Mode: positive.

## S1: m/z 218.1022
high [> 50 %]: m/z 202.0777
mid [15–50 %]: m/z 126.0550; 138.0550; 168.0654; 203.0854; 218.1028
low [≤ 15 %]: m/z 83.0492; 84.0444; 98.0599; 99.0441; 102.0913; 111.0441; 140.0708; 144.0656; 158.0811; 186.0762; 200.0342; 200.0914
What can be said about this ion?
Composition C9H16NO5+; not identified further. Retention 84 s.

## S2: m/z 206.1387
high [> 50 %]: m/z 206.1386 [C9H20NO4+ (precursor)]
mid [15–50 %]: m/z 99.0440 [C5H7O2+ loss of C4H13NO2]; 118.0862 [C5H12NO2+ loss of C4H8O2]; 202.0777
low [≤ 15 %]: m/z 71.0492 [C4H7O+ loss of C5H13NO3]; 74.0600 [C3H8NO+ loss of C6H12O3]; 88.0757 [C4H10NO+ loss of C5H10O3]; 97.0648 [C6H9O+ loss of C3H11NO3]; 98.0601 [C5H8NO+ loss of C4H12O3]; 112.0756 [C6H10NO+ loss of C3H10O3]; 113.0595 [C6H9O2+ loss of C3H11NO2]; 116.0528; 132.1019 [C6H14NO2+ loss of C3H6O2]; 142.0863 [C7H12NO2+ loss of C2H8O2]; 143.0703 [C7H11O3+ loss of C2H9NO]; 156.1018 [C8H14NO2+ loss of CH6O2]; 174.1124 [C8H16NO3+ loss of CH4O]; 203.0829
Best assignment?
Ion formula probably C9H20NO4+. Confidence 0.80. Retention 80 s.

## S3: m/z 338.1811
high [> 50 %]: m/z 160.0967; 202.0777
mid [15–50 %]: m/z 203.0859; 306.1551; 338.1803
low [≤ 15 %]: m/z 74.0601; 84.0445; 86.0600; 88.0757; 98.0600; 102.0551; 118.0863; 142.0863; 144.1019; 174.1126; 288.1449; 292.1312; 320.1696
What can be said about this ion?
C14H28NO8+; most likely C14H27NO8 as [M+H]+. No structure assigned. Retention 75 s.

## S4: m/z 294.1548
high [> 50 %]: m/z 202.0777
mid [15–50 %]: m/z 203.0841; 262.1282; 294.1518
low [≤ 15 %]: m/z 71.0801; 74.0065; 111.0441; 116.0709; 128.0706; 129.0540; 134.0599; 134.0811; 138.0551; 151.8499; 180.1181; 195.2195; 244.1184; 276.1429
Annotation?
Ion formula probably C12H24NO7+. Retention 81 s.

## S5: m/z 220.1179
high [> 50 %]: m/z 188.0917 [C8H14NO4+ loss of CH4O]; 202.0777
mid [15–50 %]: m/z 128.0705 [C6H10NO2+ loss of C3H8O3]; 146.0812 [C6H12NO3+ loss of C3H6O2]; 170.0813 [C8H12NO3+ loss of CH6O2]; 188.1280; 203.0852
low [≤ 15 %]: m/z 72.0444 [C3H6NO+ loss of C6H12O4]; 83.0491 [C5H7O+ loss of C4H11NO4]; 85.0282 [C4H5O2+ loss of C5H13NO3]; 86.0599 [C4H8NO+ loss of C5H10O4]; 98.0963 [C6H12N+ loss of C3H6O5]; 102.0550 [C4H8NO2+ loss of C5H10O3]; 110.0600 [C6H8NO+ loss of C3H10O4]; 111.0442 [C6H7O2+ loss of C3H11NO3]; 112.0756 [C6H10NO+ loss of C3H8O4]; 152.0706 [C8H10NO2+ loss of CH8O3]; 156.1020 [C8H14NO2+ loss of CH2O2 + H2O]
What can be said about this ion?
Composition C9H18NO5+; not identified further. Another ion of the same compound would help confirm this. Confidence 0.95. Retention 82 s.

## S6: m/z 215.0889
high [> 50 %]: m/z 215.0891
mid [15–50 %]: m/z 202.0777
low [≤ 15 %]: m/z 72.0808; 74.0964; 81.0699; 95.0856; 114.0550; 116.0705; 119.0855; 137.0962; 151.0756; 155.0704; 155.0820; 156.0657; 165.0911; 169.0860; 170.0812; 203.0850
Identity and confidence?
Ion formula probably C8H16NaO5+. The call may need more than this one scan. Retention 84 s.

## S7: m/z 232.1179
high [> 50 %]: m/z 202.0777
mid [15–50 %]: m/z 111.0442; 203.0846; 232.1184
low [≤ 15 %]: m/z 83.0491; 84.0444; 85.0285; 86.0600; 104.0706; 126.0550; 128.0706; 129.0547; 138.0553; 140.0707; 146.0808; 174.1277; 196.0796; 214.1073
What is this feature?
Ion formula probably C10H18NO5+. Much of the strong signal is not assigned to this ion. Retention 85 s.

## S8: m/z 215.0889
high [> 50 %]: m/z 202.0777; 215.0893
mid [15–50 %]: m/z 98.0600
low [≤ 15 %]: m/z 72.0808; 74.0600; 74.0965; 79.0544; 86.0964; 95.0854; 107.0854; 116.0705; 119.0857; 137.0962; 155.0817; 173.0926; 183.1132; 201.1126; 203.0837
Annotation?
Ion formula probably C8H16NaO5+. The call may need more than this one scan. Retention 79 s.

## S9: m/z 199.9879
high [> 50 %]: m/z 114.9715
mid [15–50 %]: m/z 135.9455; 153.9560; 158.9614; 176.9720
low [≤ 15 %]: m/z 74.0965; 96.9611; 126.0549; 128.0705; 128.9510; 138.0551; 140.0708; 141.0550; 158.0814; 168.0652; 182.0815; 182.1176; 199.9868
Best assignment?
Reads as iron adduct ion (FeC5H8N2O3+). Confidence 0.91. Retention 85 s.

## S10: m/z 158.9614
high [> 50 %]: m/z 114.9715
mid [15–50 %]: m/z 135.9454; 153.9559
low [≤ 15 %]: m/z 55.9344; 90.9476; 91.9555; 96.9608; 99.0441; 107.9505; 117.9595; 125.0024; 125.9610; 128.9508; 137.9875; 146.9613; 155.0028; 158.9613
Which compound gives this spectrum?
Likely inorganic or metal-containing ion. Confidence 0.80. Retention 80 s.

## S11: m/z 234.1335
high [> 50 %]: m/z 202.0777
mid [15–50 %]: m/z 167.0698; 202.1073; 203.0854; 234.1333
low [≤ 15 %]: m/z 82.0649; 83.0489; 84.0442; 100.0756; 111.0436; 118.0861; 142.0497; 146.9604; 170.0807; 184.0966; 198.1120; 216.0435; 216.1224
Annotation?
Ion formula probably C10H20NO5+. This scan alone may not settle the call. Retention 85 s.

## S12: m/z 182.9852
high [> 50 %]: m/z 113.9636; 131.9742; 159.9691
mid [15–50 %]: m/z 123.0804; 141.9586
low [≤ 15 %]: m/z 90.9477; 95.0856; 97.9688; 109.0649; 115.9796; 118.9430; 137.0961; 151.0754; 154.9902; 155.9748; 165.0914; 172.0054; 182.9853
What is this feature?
Likely inorganic or metal-containing ion. This scan alone may not settle the call. Confidence 0.78. Retention 83 s.

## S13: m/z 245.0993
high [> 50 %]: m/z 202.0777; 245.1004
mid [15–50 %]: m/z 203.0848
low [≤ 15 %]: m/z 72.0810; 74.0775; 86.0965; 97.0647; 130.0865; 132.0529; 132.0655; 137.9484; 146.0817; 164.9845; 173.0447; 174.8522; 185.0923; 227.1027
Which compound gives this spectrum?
By mass alone: 86.0965 C5H12N+. No formula scored well. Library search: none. Retention 83 s.

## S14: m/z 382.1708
high [> 50 %]: m/z 138.0550 [C7H8NO2+]; 186.0762 [C8H12NO4+ loss of C7H16O6]; 202.0777; 204.0868 [C8H14NO5+ loss of C7H14O5]
mid [15–50 %]: m/z 126.0550 [C6H8NO2+]; 144.0655 [C6H10NO3+]; 168.0656 [C8H10NO3+]; 203.0856
low [≤ 15 %]: m/z 84.0446 [C4H6NO+]; 85.0283 [C4H5O2+]; 98.0600 [C5H8NO+]; 111.0443 [C6H7O2+]; 188.1292; 200.0921; 218.1012; 332.1325; 350.1451 [C14H24NO9+ loss of CH4O]; 359.0257
Annotation?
Ion formula probably C15H28NO10+. Confidence 0.61. Retention 76 s.
Structure candidates for C15H27NO10 [M+H]+, most likely first: alpha-Fucp-(1->3)-GlcpNAcOMe, COC1OC(CO)C(O)C(OC2OC(C)C(O)C(O)C2O)C1NC(C)=O (26%); COC1OC(CO)C(OC2OC(C)C(O)C(O)C2O)C(O)C1NC(C)=O (6%); COC1OC(COC2OC(C)C(O)C(O)C2O)C(O)C(O)C1NC(C)=O (4%); other (64%)

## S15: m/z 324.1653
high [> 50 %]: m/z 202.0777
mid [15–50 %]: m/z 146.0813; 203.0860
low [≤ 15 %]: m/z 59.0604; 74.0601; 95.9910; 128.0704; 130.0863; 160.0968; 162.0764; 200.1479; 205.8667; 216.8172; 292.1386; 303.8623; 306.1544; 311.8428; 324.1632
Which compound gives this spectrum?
Ion formula probably C13H26NO8+. Much of the strong signal is not assigned to this ion. Retention 79 s.

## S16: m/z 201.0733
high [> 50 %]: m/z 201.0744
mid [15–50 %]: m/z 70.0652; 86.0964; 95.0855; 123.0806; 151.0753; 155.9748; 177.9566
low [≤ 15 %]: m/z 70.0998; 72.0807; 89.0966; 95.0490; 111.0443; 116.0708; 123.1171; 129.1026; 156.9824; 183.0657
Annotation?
By mass alone: 70.0652 C4H8N+. No formula scored well. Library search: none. Retention 86 s.

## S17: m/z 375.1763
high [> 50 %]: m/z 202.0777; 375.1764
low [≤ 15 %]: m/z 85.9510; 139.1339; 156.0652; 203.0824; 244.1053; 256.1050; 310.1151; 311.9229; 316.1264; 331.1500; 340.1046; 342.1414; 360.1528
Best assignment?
Ranked ion formulas (unconfirmed): C16H27N2O8+, score 0.59. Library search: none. Retention 84 s.

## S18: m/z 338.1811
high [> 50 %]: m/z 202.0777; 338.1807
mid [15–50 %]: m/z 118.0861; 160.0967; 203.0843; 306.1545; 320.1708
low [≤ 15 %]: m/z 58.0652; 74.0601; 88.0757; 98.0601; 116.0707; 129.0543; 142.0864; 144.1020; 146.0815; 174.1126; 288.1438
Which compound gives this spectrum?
C14H28NO8+; most likely C14H27NO8 as [M+H]+. No structure assigned. Retention 81 s.

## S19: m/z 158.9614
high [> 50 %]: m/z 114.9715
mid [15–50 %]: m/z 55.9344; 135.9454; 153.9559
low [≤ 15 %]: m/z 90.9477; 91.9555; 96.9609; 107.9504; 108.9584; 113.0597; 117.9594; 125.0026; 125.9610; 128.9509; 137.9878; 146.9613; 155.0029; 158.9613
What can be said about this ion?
Likely inorganic or metal-containing ion. Confidence 0.80. Retention 86 s.

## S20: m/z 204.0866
high [> 50 %]: m/z 138.0550 [C7H8NO2+ loss of CH6O3]; 202.0777; 204.0870 [C8H14NO5+ (precursor)]
mid [15–50 %]: m/z 84.0444 [C4H6NO+ loss of C4H8O4]; 126.0550 [C6H8NO2+ loss of C2H6O3]; 144.0656 [C6H10NO3+ loss of C2H4O2]; 168.0655 [C8H10NO3+ loss of 2 H2O]; 186.0759 [C8H12NO4+ loss of H2O]
low [≤ 15 %]: m/z 76.0394 [C2H6NO2+ loss of C6H8O3]; 83.0491 [C5H7O+ loss of C3H7NO4]; 86.0601 [C4H8NO+ loss of C4H6O4]; 98.0600 [C5H8NO+ loss of C3H6O4]; 110.0601 [C6H8NO+ loss of C2H6O4]; 111.0441 [C6H7O2+ loss of C2H7NO3]; 128.0705 [C6H10NO2+ loss of C2H4O3]; 149.9613; 167.9720; 186.1124
Annotation?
Composition C8H14NO5+; not identified further. Confidence 1.00. Retention 77 s.

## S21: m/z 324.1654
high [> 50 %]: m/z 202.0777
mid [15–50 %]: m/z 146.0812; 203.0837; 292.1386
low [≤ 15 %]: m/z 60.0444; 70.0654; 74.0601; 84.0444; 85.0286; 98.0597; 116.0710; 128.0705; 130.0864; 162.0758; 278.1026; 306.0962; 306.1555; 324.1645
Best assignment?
Ion formula probably C13H26NO8+. Retention 85 s.

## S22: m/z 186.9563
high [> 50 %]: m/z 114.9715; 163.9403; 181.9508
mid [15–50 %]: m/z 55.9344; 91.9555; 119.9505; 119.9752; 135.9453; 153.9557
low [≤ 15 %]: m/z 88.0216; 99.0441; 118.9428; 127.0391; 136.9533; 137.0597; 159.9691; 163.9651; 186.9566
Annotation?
Likely inorganic or metal-containing ion. Confidence 0.80. Retention 84 s.

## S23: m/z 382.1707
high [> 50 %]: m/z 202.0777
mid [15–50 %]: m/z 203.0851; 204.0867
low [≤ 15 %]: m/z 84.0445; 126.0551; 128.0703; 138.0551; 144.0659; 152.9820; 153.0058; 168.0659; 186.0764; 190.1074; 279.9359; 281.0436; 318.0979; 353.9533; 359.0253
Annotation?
Ion formula probably C15H28NO10+. Much of the strong signal is not assigned to this ion. Retention 82 s.

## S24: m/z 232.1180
high [> 50 %]: m/z 202.0777
mid [15–50 %]: m/z 111.0439 [C6H7O2+ loss of C4H11NO3]; 129.0545 [C6H9O3+ loss of C4H9NO2]; 140.0705 [C7H10NO2+ loss of C3H8O3]; 203.0849; 232.1179 [C10H18NO5+ (precursor)]
low [≤ 15 %]: m/z 83.0491 [C5H7O+ loss of C5H11NO4]; 84.0444 [C4H6NO+ loss of C6H12O4]; 85.0283 [C4H5O2+ loss of C6H13NO3]; 98.0600 [C5H8NO+ loss of C5H10O4]; 104.0705 [C4H10NO2+ loss of C6H8O3]; 126.0550 [C6H8NO2+ loss of C4H10O3]; 128.0706 [C6H10NO2+ loss of C4H8O3]; 146.0809 [C6H12NO3+ loss of C4H6O2]; 154.0865 [C8H12NO2+ loss of C2H6O3]; 172.0969 [C8H14NO3+ loss of C2H4O2]; 196.0969 [C10H14NO3+ loss of 2 H2O]; 214.1074 [C10H16NO4+ loss of H2O]
Which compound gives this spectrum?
Ion formula probably C10H18NO5+. Confidence 0.89. Retention 76 s.

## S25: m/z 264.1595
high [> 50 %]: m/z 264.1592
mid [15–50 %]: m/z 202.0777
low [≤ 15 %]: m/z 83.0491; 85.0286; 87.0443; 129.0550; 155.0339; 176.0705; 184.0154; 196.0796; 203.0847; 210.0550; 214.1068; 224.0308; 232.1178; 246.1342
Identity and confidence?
Ion formula probably C15H22NO3+. The call may need more than this one scan. Retention 81 s.

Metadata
Listed for the study as a whole: Synechococcus, environmental samples
Instrument: Orbitrap Exploris 480
Sample: method: Pos mode, MS2, Orbitrap Exploris 480, C18; material: DOM extract with low algal extract (5 ug)
Data set: DOM Interlab Ring Trial LCMS - Lab 26
